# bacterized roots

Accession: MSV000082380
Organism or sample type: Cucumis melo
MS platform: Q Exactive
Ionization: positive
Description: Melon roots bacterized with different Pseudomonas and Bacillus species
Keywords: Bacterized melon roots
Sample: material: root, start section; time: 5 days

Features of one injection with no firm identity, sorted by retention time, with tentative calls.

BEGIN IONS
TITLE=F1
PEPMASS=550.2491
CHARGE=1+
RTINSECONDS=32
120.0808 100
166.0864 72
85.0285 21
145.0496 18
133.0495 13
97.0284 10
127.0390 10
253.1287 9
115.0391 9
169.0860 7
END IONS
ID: Tentative formulas, best first: C24H40NO13+ 0.83. If right, neutral C24H36O13, [M+NH4]+. Under C24H40NO13+: fragments: 253.1287 C10H21O7+, 169.0860 C9H13O3+, 166.0864 C9H12NO2+, 145.0496 C6H9O4+, 133.0495 C5H9O4+, 127.0390 C6H7O3+, 115.0391 C5H7O3+, 97.0284 C5H5O2+, 85.0285 C4H5O2+. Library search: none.

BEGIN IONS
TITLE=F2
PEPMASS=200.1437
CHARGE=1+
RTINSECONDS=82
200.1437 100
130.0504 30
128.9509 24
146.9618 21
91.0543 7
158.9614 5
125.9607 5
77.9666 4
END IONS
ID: Likely inorganic or metal-containing ion. A better scan would help confirm this. Estimated probability 0.78.

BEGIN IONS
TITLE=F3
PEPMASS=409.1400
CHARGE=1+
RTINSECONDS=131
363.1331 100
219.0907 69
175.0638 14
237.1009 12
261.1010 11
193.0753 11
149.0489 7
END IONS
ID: Likely metal adduct ion. Estimated probability 0.68.

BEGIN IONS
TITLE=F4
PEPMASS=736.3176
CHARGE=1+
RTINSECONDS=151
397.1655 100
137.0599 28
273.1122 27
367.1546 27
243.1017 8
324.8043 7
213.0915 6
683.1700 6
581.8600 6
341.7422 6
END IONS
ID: Tentative formulas, best first: C36H50NO15+ 0.28. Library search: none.

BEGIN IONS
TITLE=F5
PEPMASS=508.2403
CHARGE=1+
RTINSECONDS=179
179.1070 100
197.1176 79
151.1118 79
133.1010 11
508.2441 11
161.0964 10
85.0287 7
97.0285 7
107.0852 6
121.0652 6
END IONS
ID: Tentative formulas, best first: C22H38NO12+ 0.90. If right, neutral C22H34O12, [M+NH4]+. Under C22H38NO12+: assigned ions: 197.1176 C11H17O3+, 179.1070 C11H15O2+, 161.0964 C11H13O+, 151.1118 C10H15O+, 133.1010 C10H13+, 121.0652 C8H9O+, 107.0852 C8H11+, 97.0285 C5H5O2+, 85.0287 C4H5O2+. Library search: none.

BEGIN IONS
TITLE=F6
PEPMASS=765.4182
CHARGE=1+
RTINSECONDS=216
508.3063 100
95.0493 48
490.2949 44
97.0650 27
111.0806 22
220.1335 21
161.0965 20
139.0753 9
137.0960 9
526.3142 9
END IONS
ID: Low-mass fragments fit 137.0960 C9H13O+, 111.0806 C7H11O+, 97.0650 C6H9O+, 95.0493 C6H7O+. No formula scored well. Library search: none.

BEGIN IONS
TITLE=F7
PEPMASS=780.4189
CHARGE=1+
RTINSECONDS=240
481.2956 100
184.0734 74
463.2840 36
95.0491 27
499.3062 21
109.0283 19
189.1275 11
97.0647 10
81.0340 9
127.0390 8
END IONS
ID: Low-mass fragments fit 127.0390 C6H7O3+, 109.0283 C6H5O2+, 97.0647 C6H9O+, 95.0491 C6H7O+, 81.0340 C5H5O+. No formula scored well. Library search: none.

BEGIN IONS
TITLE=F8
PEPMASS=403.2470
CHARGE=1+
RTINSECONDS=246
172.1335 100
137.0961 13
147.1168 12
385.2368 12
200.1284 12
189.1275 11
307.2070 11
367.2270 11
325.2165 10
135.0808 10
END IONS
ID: Losses from the precursor: H2O to 385.2368. Low-mass fragments fit 172.1335 C9H18NO2+, 147.1168 C11H15+, 137.0961 C9H13O+, 135.0808 C9H11O+. No formula scored well. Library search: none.

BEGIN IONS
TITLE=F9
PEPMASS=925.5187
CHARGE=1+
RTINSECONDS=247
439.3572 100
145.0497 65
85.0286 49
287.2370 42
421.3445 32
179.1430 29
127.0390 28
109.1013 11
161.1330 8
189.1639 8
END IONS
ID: Tentative composition C48H77O17+. Estimated probability 0.87.
Peak formulas, by exact mass: 85.0286 C4H5O2+; 109.1013 C8H13+; 127.0390 C6H7O3+; 145.0497 C6H9O4+; 161.1330 C12H17+; 179.1430 C12H19O+; 189.1639 C14H21+; 287.2370 C20H31O+; 439.3572 C30H47O2+

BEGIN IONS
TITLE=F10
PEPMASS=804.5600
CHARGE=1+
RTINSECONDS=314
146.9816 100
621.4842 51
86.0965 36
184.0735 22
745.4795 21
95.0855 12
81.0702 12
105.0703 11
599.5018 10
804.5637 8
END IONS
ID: Low-mass fragments fit 105.0703 C8H9+, 95.0855 C7H11+, 86.0965 C5H12N+, 81.0702 C6H9+. No formula scored well. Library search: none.

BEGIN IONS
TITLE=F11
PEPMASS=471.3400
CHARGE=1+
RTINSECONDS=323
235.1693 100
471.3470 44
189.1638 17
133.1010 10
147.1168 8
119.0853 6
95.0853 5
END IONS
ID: Low-mass fragments fit 147.1168 C11H15+, 133.1010 C10H13+, 119.0853 C9H11+. No formula scored well. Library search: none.

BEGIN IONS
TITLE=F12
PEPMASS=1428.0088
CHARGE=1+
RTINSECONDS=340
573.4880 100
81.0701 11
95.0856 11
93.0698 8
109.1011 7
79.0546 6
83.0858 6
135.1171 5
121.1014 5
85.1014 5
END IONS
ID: Composition C78H145N2O16P2+; not identified further. Another ion of the same compound would help confirm this. Much of the strong signal is not assigned to this ion.

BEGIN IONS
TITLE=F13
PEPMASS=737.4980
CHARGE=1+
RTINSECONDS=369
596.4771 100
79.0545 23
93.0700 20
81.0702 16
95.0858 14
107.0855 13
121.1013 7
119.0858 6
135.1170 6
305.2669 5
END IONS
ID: Tentative composition C41H71NO8P+. The selected precursor is its M+1 isotope peak.

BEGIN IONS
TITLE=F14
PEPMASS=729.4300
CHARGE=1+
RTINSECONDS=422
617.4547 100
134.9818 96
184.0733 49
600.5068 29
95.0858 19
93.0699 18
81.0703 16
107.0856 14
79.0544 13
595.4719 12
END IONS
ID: Low-mass fragments fit 107.0856 C8H11+, 95.0858 C7H11+, 93.0699 C7H9+, 81.0703 C6H9+, 79.0544 C6H7+. No formula scored well. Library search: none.

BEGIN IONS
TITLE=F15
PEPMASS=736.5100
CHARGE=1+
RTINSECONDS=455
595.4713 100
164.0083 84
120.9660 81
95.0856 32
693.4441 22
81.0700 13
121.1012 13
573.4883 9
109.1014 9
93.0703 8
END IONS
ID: Low-mass fragments fit 121.1012 C9H13+, 109.1014 C8H13+, 95.0856 C7H11+, 93.0703 C7H9+, 81.0700 C6H9+. No formula scored well. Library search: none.

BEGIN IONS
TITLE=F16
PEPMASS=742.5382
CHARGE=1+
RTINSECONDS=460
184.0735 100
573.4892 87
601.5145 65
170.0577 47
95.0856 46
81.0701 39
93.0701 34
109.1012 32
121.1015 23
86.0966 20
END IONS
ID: Composition C41H77NO8P+; not identified further. Likely class: Glycerophospholipids. A better scan would help confirm this. Estimated probability 0.90.
Peak formulas, by exact mass: 81.0701 C6H9+; 86.0966 C5H12N+; 93.0701 C7H9+; 95.0856 C7H11+; 109.1012 C8H13+; 121.1015 C9H13+; 170.0577 C4H13NO4P+; 184.0735 C5H15NO4P+; 573.4892 C37H65O4+

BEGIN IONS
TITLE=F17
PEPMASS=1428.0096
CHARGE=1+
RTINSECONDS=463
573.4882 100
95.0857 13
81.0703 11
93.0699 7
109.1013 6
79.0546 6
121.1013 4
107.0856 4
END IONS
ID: Composition C78H145N2O16P2+; not identified further. Another ion of the same compound would help confirm this. Much of the strong signal is not assigned to this ion.

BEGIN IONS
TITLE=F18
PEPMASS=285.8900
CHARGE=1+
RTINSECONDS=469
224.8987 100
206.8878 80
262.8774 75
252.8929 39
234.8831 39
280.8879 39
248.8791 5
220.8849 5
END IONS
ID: Likely inorganic or metal-containing ion. Estimated probability 0.80.

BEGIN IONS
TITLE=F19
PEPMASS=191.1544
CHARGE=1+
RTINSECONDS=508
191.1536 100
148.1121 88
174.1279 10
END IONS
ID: C12H19N2+; most likely C12H18N2 as [M+H]+. No structure assigned. Estimated probability 0.87.
Peak formulas, by exact mass: 148.1121 C10H14N+ loss of C2H5N; 174.1279 C12H16N+ loss of NH3; 191.1536 C12H19N2+ (precursor)
